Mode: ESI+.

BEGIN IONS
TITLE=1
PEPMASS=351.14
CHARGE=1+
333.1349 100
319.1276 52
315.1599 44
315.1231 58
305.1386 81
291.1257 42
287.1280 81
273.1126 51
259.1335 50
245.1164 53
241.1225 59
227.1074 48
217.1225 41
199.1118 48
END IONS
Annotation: Likely calcium adduct ion: CaC18H28O2Cl+. (p = 0.57). Eluted at 5.1 min.

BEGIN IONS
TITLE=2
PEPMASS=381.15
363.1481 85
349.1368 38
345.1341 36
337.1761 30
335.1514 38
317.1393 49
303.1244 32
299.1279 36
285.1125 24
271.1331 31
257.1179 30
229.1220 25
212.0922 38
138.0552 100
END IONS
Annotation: Likely calcium adduct ion: CaC14H31NO6S+. (p = 0.61). Eluted at 5.2 min.

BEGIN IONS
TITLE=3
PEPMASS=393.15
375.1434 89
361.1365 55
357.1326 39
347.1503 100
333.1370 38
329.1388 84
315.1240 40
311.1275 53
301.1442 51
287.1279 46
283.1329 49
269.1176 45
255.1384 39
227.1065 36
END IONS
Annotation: Not annotated. Eluted at 5.2 min.

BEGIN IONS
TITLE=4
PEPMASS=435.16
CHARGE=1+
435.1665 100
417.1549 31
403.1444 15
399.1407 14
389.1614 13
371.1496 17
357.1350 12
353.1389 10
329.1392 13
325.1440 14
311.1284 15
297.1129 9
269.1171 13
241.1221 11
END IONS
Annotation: Likely calcium adduct ion: CaC17H33NO7S+. (p = 0.52). Eluted at 5.2 min.

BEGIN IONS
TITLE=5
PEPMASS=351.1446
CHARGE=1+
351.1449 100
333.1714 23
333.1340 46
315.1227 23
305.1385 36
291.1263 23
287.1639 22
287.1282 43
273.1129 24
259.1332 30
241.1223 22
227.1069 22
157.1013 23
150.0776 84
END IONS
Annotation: By mass alone: 157.1013 C12H13+, 150.0776 C6H8N5+. Eluted at 5.2 min.

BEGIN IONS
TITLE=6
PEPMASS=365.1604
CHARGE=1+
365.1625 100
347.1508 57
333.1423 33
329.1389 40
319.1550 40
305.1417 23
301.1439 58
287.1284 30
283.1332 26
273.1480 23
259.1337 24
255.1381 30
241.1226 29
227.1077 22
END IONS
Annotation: No confident match or formula. Eluted at 5.2 min.

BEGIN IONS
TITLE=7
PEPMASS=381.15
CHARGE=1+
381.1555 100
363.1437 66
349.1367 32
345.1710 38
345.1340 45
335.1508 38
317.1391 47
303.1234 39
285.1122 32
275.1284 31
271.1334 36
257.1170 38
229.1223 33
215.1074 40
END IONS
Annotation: Likely calcium adduct ion: CaC14H31NO6S+. (p = 0.60). Eluted at 5.3 min.

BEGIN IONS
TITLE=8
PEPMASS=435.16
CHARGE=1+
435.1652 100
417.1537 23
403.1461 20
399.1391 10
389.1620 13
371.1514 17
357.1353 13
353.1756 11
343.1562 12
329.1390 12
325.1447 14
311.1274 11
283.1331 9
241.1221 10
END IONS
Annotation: Likely calcium adduct ion: CaC17H33NO7S+. (p = 0.50). Eluted at 5.3 min.

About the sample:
Source given for the study: environmental samples
Mass spectrometer: Q Exactive
Material: seawater dissolved organic matter
Extract: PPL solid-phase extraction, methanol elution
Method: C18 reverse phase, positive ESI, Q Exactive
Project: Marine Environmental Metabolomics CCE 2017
